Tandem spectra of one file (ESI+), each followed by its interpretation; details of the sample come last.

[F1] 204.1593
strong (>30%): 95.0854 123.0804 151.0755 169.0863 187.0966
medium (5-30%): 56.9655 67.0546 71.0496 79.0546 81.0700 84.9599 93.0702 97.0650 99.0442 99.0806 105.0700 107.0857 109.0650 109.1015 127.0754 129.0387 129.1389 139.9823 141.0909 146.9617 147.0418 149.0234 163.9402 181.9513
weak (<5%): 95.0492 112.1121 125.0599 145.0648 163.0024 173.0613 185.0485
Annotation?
C10H22NO3+; most likely C10H18O3 as [M+NH4]+. No structure assigned. Elutes at 1.4 min.
Annotated peaks: 67.0546 C5H7+ (loss of C5H15NO3); 71.0496 C4H7O+ (loss of C6H15NO2); 79.0546 C6H7+ (loss of C4H15NO3); 81.0700 C6H9+ (loss of C4H13NO3); 93.0702 C7H9+ (loss of C3H13NO3); 95.0492 C6H7O+ (loss of C4H15NO2); 95.0854 C7H11+ (loss of C3H11NO3); 97.0650 C6H9O+ (loss of C4H13NO2); 99.0442 C5H7O2+ (loss of C5H15NO); 99.0806 C6H11O+ (loss of C4H11NO2); 105.0700 C8H9+ (loss of C2H13NO3); 107.0857 C8H11+ (loss of C2H11NO3); 109.0650 C7H9O+ (loss of C3H13NO2); 109.1015 C8H13+ (loss of C2H9NO3); 127.0754 C7H11O2+ (loss of C3H11NO); 141.0909 C8H13O2+ (loss of C2H9NO)

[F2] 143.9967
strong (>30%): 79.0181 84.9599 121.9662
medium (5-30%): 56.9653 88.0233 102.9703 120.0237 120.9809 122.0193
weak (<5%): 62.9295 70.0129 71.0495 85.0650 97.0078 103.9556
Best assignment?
Reads as inorganic or metal-containing ion. Elutes at 1.5 min.

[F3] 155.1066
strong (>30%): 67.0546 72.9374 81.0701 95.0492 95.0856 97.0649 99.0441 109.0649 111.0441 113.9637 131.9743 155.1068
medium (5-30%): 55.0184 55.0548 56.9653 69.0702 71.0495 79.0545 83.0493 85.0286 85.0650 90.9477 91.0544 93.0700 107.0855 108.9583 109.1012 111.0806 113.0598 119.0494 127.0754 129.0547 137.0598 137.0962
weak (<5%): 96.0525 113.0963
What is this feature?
Composition C9H15O2+; not identified further. Possibly formed in the source. Elutes at 1.4 min.
Annotated peaks: 55.0184 C3H3O+ (loss of C6H12O); 55.0548 C4H7+ (loss of C5H8O2); 67.0546 C5H7+ (loss of C4H8O2); 69.0702 C5H9+ (loss of C4H6O2); 71.0495 C4H7O+ (loss of C5H8O); 79.0545 C6H7+ (loss of C3H8O2); 81.0701 C6H9+ (loss of C3H6O2); 83.0493 C5H7O+ (loss of C4H8O); 85.0286 C4H5O2+ (loss of C5H10); 85.0650 C5H9O+ (loss of C4H6O); 91.0544 C7H7+ (loss of C2H8O2); 93.0700 C7H9+ (loss of C2H6O2); 95.0492 C6H7O+ (loss of C3H8O); 95.0856 C7H11+ (loss of C2H4O2); 97.0649 C6H9O+ (loss of C3H6O); 99.0441 C5H7O2+ (loss of C4H8); 107.0855 C8H11+ (loss of CH4O2); 109.0649 C7H9O+ (loss of C2H6O); 109.1012 C8H13+ (loss of CH2O2); 111.0441 C6H7O2+ (loss of C3H8); 111.0806 C7H11O+ (loss of C2H4O); 113.0598 C6H9O2+ (loss of C3H6); 113.0963 C7H13O+ (loss of C2H2O); 127.0754 C7H11O2+ (loss of C2H4); 137.0962 C9H13O+ (loss of H2O); 155.1068 C9H15O2+ (precursor)

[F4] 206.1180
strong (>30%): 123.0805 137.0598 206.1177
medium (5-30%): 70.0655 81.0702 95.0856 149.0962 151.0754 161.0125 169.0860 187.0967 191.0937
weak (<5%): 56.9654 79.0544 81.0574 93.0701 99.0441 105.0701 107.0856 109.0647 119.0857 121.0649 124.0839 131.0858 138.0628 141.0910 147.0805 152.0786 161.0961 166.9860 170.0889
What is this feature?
Ion formula probably C12H16NO2+. Elutes at 1.5 min.
Annotated peaks: 70.0655 C4H8N+ (loss of C8H8O2); 79.0544 C6H7+ (loss of C6H9NO2); 81.0702 C6H9+ (loss of C6H7NO2); 93.0701 C7H9+ (loss of C5H7NO2); 95.0856 C7H11+ (loss of C5H5NO2); 99.0441 C5H7O2+ (loss of C7H9N); 105.0701 C8H9+ (loss of C4H7NO2); 107.0856 C8H11+ (loss of C4H5NO2); 109.0647 C7H9O+ (loss of C5H7NO); 119.0857 C9H11+ (loss of C3H5NO2); 137.0598 C8H9O2+ (loss of C4H7N); 141.0910 C8H13O2+ (loss of C4H3N); 147.0805 C10H11O+ (loss of C2H5NO); 149.0962 C10H13O+ (loss of C2H3NO); 151.0754 C9H11O2+ (loss of C3H5N); 161.0961 C11H13O+ (loss of CH3NO); 191.0937 C11H13NO2+•; 206.1177 C12H16NO2+ (precursor)

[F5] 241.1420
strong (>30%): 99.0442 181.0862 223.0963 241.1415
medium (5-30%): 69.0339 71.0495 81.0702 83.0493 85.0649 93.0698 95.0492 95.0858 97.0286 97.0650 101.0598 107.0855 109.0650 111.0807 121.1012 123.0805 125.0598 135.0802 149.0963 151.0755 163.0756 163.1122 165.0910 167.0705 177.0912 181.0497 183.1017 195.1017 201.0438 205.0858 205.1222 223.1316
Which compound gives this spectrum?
Precursor loses H2O to 223.1316, 2 H2O to 205.1222. By mass alone: 107.0855 C8H11+, 95.0858 C7H11+, 93.0698 C7H9+, 81.0702 C6H9+, 71.0495 C4H7O+, 69.0339 C4H5O+. Elutes at 1.4 min.

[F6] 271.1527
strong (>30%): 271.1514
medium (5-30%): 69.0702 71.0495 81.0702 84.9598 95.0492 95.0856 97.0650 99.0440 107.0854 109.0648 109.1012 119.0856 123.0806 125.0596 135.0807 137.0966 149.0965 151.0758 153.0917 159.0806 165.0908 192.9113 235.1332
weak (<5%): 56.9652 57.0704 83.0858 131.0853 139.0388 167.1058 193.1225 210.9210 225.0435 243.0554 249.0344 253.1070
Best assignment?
Precursor loses C6H10O5 to 109.1012. By mass alone: 137.0966 C9H13O+, 131.0853 C10H11+, 119.0856 C9H11+, 109.1012 C8H13+, 107.0854 C8H11+, 95.0856 C7H11+, 83.0858 C6H11+, 81.0702 C6H9+, 69.0702 C5H9+, 57.0704 C4H9+. Elutes at 1.5 min.

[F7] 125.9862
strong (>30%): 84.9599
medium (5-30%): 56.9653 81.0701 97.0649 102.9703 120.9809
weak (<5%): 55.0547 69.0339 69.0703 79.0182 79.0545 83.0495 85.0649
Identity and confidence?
Reads as calcium adduct ion (CaC3H4NO2+). Elutes at 1.5 min.

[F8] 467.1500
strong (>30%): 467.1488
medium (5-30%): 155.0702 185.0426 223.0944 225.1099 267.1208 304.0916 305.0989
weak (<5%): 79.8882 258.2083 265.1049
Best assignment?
Precursor loses C6H10O5 to 305.0989. Formula candidates: C20H28NaO11+, score 0.08. Elutes at 1.5 min.

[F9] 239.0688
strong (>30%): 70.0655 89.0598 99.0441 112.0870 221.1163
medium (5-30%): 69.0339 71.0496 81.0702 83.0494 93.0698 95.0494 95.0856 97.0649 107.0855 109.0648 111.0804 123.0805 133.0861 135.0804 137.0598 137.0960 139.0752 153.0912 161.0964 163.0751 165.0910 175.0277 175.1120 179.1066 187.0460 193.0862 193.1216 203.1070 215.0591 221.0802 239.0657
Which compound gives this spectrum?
By mass alone: 95.0856 C7H11+, 93.0698 C7H9+, 89.0598 C4H9O2+, 81.0702 C6H9+, 71.0496 C4H7O+, 70.0655 C4H8N+, 69.0339 C4H5O+. Commonly read as 89.0598 (polyethylene glycol unit), 70.0655 (proline immonium), though other structures fit. Elutes at 1.5 min.

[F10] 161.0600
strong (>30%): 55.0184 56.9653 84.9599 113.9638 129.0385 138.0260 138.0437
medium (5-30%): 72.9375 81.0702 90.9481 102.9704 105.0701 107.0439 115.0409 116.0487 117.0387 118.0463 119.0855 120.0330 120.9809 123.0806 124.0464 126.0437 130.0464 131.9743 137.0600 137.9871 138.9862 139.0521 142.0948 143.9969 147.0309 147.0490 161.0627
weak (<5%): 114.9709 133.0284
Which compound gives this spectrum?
Ion formula probably C10H9O2+. Another ion of the same compound would help confirm this. Some main peaks are unassigned, so the spectrum may be mixed. Elutes at 1.5 min.

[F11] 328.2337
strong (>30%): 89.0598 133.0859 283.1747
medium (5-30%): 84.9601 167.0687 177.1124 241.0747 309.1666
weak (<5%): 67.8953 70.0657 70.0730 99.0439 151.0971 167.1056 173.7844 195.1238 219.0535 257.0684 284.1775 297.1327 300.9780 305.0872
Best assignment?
[M+NH4]+ of C14H30O7; best candidate, uncertain: CCOCCOCCOCCOCCOCCOCCO. Likely class: Organooxygen compounds. Elutes at 1.5 min.
Candidates for C14H30O7 [M+NH4]+, with the chance of each: 0.61 CCOCCOCCOCCOCCOCCOCCO; 0.39 none of these
Annotated peaks: 89.0598 C4H9O2+; 99.0439 C5H7O2+; 177.1124 C8H17O4+ (loss of C6H17NO3); 195.1238 C8H19O5+ (loss of C6H15NO2); 283.1747 C12H27O7+ (loss of C2H7N)

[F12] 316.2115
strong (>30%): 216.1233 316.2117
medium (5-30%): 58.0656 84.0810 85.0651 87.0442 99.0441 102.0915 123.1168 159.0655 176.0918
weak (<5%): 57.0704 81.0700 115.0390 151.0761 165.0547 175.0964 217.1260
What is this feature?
[M+H]+ of C16H29NO5; best candidate, uncertain: COC(=O)CCC(=O)OCCN1C(C)(C)CC(O)CC1(C)C. Elutes at 1.5 min.
Candidates for C16H29NO5 [M+H]+, with the chance of each: 0.63 COC(=O)CCC(=O)OCCN1C(C)(C)CC(O)CC1(C)C; 0.06 C=C(CC(=O)OC)OOCCN1C(C)(C)CC(O)CC1(C)C; 0.03 COC(=O)CCC(=O)OCCN1C(C)(C)CCC(O)C1(C)C; 0.28 none of these
Annotated peaks: 58.0656 C3H8N+; 81.0700 C6H9+; 84.0810 C5H10N+; 85.0651 C5H9O+; 87.0442 C4H7O2+; 99.0441 C5H7O2+; 102.0915 C5H12NO+; 115.0390 C5H7O3+; 123.1168 C9H15+ (loss of C7H15NO5); 159.0655 C7H11O4+ (loss of C9H19NO); 176.0918 C7H14NO4+ (loss of C9H16O); 216.1233 C10H18NO4+ (loss of C6H12O); 316.2117 C16H30NO5+ (precursor)

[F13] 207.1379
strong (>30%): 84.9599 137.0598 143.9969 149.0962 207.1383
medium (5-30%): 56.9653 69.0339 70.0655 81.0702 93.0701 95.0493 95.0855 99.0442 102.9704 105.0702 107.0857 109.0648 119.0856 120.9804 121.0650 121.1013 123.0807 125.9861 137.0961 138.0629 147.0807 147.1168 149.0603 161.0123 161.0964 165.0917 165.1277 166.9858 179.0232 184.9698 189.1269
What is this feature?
Precursor loses C2H4O2 to 147.1168. By mass alone: 147.1168 C11H15+, 119.0856 C9H11+, 107.0857 C8H11+, 105.0702 C8H9+, 95.0855 C7H11+, 93.0701 C7H9+, 81.0702 C6H9+, 70.0655 C4H8N+, 69.0339 C4H5O+. Commonly read as 70.0655 (proline immonium), though other structures fit. Elutes at 1.4 min.

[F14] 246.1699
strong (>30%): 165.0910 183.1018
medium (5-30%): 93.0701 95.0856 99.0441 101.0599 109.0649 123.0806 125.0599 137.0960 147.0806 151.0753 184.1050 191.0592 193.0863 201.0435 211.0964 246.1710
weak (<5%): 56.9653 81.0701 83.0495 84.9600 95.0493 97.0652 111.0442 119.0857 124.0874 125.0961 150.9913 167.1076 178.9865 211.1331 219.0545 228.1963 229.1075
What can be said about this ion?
Ion formula probably C12H24NO4+. Elutes at 1.5 min.
Annotated peaks: 81.0701 C6H9+ (loss of C6H15NO4); 93.0701 C7H9+ (loss of C5H15NO4); 95.0856 C7H11+ (loss of C5H13NO4); 97.0652 C6H9O+ (loss of C6H15NO3); 99.0441 C5H7O2+ (loss of C7H17NO2); 101.0599 C5H9O2+ (loss of C7H15NO2); 109.0649 C7H9O+ (loss of C5H15NO3); 125.0599 C7H9O2+ (loss of C5H15NO2); 137.0960 C9H13O+ (loss of C3H11NO3); 147.0806 C10H11O+ (loss of C2H13NO3); 151.0753 C9H11O2+ (loss of C3H13NO2); 165.0910 C10H13O2+ (loss of C2H11NO2); 167.1076 C10H15O2+ (loss of C2H9NO2); 183.1018 C10H15O3+ (loss of C2H9NO); 246.1710 C12H24NO4+ (precursor)

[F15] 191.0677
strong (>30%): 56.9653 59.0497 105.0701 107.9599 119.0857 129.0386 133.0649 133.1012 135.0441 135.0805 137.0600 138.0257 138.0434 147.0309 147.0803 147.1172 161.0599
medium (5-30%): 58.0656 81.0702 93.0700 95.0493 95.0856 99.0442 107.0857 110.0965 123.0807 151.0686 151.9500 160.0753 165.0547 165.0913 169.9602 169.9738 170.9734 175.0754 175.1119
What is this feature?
C9H12NaO3+; most likely C9H12O3 as [M+Na]+. No structure assigned. Elutes at 1.5 min.

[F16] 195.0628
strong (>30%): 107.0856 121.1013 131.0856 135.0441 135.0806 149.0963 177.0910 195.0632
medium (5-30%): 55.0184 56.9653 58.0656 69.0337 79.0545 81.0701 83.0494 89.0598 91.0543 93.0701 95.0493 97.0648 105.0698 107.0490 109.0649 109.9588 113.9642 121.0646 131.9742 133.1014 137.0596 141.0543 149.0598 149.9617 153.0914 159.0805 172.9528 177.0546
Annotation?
Ion formula probably C8H12NaO4+. This scan alone may not settle the call. Elutes at 1.4 min.

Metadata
Source: Homo sapiens
Acquired on: Q Exactive
Preparation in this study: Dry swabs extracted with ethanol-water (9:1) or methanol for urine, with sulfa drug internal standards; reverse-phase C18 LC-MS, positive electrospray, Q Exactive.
Material: arm skin
Clinical group: healthy
Method: C18 positive ESI, Q Exactive
Extract: ethanol-water (9:1)
Project: Amerindians UrbanizationGradient
Accession: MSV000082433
